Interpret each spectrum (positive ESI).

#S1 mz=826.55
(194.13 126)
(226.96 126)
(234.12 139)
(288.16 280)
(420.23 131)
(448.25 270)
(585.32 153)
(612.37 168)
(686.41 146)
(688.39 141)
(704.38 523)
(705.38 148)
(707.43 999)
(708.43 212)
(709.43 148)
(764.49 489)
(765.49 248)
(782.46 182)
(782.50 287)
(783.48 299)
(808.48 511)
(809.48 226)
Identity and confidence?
Tentative composition C48H76NO10+. This ion alone may not settle the call. Retention time: 390 s.

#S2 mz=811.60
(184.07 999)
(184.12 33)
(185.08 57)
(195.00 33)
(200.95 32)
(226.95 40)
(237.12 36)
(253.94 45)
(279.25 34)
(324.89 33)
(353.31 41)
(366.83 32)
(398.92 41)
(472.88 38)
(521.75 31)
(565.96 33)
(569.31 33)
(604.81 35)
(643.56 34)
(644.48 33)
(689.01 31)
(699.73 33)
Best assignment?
Tentative composition C45H84N2O8P+. Retention time: 469 s.

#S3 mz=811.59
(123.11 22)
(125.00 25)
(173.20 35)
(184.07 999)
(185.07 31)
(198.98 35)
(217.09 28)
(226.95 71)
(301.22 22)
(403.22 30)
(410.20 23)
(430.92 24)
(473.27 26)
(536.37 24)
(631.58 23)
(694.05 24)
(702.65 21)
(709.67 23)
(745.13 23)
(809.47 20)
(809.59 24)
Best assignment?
Tentative composition C45H84N2O8P+. Retention time: 495 s.

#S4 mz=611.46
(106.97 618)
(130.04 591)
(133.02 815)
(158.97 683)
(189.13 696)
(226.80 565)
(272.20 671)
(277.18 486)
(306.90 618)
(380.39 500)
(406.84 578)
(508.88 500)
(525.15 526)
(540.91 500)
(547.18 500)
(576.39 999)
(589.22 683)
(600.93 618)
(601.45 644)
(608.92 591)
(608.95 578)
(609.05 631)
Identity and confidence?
Tentative composition C39H63O5+. A better scan would help confirm this. Retention time: 623 s.

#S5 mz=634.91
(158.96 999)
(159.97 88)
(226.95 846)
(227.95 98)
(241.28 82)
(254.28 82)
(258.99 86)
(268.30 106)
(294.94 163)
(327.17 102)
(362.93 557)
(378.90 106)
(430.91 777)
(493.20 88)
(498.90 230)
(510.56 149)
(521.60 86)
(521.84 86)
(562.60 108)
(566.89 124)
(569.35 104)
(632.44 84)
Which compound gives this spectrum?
Likely inorganic or metal-containing ion. Retention time: 709 s.

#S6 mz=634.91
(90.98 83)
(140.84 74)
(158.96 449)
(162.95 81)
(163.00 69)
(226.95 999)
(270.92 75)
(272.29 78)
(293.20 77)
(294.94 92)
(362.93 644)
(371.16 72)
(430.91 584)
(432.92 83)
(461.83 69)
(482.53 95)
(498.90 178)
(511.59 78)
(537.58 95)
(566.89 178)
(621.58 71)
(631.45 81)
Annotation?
Likely inorganic or metal-containing ion. Retention time: 710 s.

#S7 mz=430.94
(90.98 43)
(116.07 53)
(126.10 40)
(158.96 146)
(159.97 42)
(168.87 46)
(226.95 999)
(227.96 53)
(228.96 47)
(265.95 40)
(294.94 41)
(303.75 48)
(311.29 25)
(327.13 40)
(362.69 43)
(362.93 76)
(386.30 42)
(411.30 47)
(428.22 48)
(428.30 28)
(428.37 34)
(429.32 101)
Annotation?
Likely inorganic or metal-containing ion. Retention time: 717 s.

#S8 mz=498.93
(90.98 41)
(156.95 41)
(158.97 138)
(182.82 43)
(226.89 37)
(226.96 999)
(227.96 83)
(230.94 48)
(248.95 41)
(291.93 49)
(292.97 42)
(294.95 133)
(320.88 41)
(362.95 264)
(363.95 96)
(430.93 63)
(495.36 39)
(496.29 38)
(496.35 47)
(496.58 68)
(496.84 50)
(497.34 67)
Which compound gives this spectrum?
Likely inorganic or metal-containing ion. A better scan would help confirm this. Retention time: 751 s.

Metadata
Sample origin: Cyanobacteria
Mass spectrometer: maXis
Preparation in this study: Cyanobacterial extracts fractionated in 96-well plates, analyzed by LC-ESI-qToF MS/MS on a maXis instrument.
Run details: method: LC-ESI-qToF MS/MS, maXis
Dataset: Cyanobacteria
